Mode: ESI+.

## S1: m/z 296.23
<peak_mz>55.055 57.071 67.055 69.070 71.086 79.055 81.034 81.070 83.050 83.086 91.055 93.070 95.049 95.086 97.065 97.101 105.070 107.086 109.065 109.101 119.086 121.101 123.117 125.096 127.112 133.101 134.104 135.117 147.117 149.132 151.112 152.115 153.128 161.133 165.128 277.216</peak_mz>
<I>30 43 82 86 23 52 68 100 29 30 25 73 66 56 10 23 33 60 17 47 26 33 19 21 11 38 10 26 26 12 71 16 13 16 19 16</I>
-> Tentatively the lipid FA 18:3;O (C18H30O3, [M+H]+). The selected precursor is its M+1 isotope peak. Elutes at 357 s.

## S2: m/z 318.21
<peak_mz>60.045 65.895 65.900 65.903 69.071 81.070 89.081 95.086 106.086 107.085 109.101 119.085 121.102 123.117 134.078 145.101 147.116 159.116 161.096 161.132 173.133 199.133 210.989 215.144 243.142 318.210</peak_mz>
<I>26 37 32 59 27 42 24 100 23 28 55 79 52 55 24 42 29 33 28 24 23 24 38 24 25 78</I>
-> Low-mass fragments fit 123.117 C9H15+, 109.101 C8H13+, 107.085 C8H11+, 106.086 C4H12NO2+, 95.086 C7H11+, 81.070 C6H9+. Elutes at 357 s.

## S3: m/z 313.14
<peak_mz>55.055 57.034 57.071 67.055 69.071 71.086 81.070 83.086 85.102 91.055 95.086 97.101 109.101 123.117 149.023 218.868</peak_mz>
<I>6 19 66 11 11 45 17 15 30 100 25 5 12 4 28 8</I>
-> Low-mass fragments fit 109.101 C8H13+, 95.086 C7H11+, 91.055 C7H7+, 85.102 C6H13+, 83.086 C6H11+, 81.070 C6H9+, 71.086 C5H11+. Elutes at 359 s.

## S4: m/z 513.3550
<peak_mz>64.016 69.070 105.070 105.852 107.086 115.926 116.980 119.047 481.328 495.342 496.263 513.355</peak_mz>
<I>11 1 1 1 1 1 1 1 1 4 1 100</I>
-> Low-mass fragments fit 107.086 C8H11+, 105.070 C8H9+, 69.070 C5H9+. Elutes at 360 s.

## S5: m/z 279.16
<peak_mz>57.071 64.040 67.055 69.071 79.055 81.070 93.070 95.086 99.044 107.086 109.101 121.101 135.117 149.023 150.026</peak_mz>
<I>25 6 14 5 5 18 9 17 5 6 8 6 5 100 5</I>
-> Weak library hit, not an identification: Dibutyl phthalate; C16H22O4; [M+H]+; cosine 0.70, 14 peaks. Low-mass fragments fit 149.023 C8H5O3+, 109.101 C8H13+, 107.086 C8H11+, 99.044 C5H7O2+, 95.086 C7H11+, 93.070 C7H9+, 81.070 C6H9+, 67.055 C5H7+. Elutes at 362 s.

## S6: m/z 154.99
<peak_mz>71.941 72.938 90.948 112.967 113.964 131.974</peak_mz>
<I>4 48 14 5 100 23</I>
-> Likely inorganic or metal-containing ion. Elutes at 364 s.

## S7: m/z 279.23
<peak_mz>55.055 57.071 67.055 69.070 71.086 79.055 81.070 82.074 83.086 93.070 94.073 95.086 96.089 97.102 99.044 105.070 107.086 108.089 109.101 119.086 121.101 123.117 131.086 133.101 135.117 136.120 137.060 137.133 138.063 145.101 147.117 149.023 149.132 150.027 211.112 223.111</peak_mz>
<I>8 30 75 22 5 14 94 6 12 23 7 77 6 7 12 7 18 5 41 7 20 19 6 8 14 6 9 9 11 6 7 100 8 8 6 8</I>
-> Low-mass fragments fit 149.132 C11H17+, 147.117 C11H15+, 137.133 C10H17+, 123.117 C9H15+, 105.070 C8H9+, 97.102 C7H13+, 83.086 C6H11+, 79.055 C6H7+, 71.086 C5H11+. Elutes at 364 s.

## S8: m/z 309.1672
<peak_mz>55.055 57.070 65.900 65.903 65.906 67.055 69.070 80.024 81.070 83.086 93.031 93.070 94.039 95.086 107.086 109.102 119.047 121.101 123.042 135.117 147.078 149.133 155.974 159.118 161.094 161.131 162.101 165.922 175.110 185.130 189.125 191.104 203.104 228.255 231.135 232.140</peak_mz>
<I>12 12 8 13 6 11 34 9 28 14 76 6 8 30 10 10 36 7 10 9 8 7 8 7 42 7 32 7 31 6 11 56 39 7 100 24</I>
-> Low-mass fragments fit 149.133 C11H17+, 109.102 C8H13+, 107.086 C8H11+, 95.086 C7H11+, 93.070 C7H9+, 83.086 C6H11+, 81.070 C6H9+, 69.070 C5H9+, 67.055 C5H7+, 57.070 C4H9+. Elutes at 364 s.

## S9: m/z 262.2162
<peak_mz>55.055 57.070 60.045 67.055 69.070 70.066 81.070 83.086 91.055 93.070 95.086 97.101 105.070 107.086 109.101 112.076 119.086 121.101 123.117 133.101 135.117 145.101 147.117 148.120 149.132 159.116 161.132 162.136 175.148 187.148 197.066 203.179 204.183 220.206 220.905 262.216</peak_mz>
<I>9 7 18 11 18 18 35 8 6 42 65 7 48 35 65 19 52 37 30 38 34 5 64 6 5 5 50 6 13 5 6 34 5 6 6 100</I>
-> Low-mass fragments fit 161.132 C12H17+, 147.117 C11H15+, 145.101 C11H13+, 123.117 C9H15+, 119.086 C9H11+, 112.076 C6H10NO+, 109.101 C8H13+, 107.086 C8H11+, 105.070 C8H9+, 97.101 C7H13+, 95.086 C7H11+, 93.070 C7H9+, 91.055 C7H7+, 83.086 C6H11+, 81.070 C6H9+, 70.066 C4H8N+, 69.070 C5H9+, 67.055 C5H7+, 57.070 C4H9+, 55.055 C4H7+. Elutes at 365 s.

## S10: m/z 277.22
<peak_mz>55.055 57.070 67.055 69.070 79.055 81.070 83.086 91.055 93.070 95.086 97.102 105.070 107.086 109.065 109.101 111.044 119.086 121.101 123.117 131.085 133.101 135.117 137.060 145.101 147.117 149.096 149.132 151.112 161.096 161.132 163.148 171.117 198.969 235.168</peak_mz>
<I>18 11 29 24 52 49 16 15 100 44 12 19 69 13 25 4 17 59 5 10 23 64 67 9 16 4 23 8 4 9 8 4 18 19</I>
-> Low-mass fragments fit 69.070 C5H9+, 67.055 C5H7+. Elutes at 366 s.

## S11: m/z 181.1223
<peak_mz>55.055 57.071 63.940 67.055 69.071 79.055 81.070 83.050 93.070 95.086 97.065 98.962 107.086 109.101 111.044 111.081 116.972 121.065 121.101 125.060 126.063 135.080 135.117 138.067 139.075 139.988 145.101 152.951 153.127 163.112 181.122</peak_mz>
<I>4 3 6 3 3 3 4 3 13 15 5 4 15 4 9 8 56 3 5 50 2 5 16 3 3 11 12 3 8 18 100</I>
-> Low-mass fragments fit 163.112 C11H15O+, 135.080 C9H11O+, 125.060 C7H9O2+, 121.065 C8H9O+, 111.081 C7H11O+, 111.044 C6H7O2+, 109.101 C8H13+, 107.086 C8H11+, 97.065 C6H9O+, 95.086 C7H11+, 93.070 C7H9+, 83.050 C5H7O+, 81.070 C6H9+, 79.055 C6H7+, 67.055 C5H7+, 55.055 C4H7+. Elutes at 366 s.

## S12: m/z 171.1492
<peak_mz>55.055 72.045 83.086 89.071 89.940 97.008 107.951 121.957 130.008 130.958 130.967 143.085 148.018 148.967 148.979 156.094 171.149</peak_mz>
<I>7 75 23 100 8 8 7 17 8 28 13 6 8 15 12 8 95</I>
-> Low-mass fragments fit 89.071 C3H9N2O+, 83.086 C6H11+, 72.045 C3H6NO+. Elutes at 366 s.

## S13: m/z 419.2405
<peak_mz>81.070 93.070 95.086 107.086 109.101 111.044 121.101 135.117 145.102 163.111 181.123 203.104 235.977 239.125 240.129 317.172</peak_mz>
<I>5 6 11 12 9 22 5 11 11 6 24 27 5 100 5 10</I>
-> Low-mass fragments fit 145.102 C11H13+, 111.044 C6H7O2+, 109.101 C8H13+, 107.086 C8H11+, 95.086 C7H11+, 93.070 C7H9+. Elutes at 367 s.

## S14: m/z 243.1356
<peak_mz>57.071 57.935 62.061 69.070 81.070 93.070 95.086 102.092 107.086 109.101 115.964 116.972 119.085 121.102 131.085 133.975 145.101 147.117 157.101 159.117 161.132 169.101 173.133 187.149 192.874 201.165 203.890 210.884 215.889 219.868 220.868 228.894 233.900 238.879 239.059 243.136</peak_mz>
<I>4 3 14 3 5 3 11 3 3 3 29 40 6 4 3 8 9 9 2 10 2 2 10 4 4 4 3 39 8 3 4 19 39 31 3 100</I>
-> Low-mass fragments fit 173.133 C13H17+, 169.101 C13H13+, 161.132 C12H17+, 159.117 C12H15+, 145.101 C11H13+, 131.085 C10H11+, 109.101 C8H13+, 107.086 C8H11+, 102.092 C5H12NO+, 95.086 C7H11+, 93.070 C7H9+, 81.070 C6H9+. Elutes at 368 s.

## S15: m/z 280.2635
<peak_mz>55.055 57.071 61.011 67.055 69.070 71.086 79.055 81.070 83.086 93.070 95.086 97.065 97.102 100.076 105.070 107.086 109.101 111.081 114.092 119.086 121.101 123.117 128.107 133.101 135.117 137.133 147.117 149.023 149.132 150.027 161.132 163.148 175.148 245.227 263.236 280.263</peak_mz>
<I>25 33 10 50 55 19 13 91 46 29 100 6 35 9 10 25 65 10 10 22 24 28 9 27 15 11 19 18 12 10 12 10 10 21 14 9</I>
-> Low-mass fragments fit 163.148 C12H19+, 149.132 C11H17+, 137.133 C10H17+, 128.107 C7H14NO+, 123.117 C9H15+, 114.092 C6H12NO+, 111.081 C7H11O+, 109.101 C8H13+, 107.086 C8H11+, 100.076 C5H10NO+, 97.102 C7H13+, 97.065 C6H9O+, 95.086 C7H11+, 93.070 C7H9+, 83.086 C6H11+, 81.070 C6H9+, 79.055 C6H7+. Elutes at 369 s.

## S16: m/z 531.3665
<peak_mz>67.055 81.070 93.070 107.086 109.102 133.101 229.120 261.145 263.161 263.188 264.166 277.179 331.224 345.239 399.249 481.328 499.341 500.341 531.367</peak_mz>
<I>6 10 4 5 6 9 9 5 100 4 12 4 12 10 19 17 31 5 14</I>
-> Low-mass fragments fit 109.102 C8H13+, 107.086 C8H11+, 81.070 C6H9+, 67.055 C5H7+. Elutes at 369 s.

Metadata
Sample origin: Euphorbiaceae
Acquired on: Q-Exactive Plus
Preparation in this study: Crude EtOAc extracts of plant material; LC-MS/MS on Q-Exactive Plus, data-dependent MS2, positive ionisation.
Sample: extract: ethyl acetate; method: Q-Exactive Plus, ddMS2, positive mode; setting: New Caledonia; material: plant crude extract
Title: New Caledonian Euphorbiaceae part2
Repository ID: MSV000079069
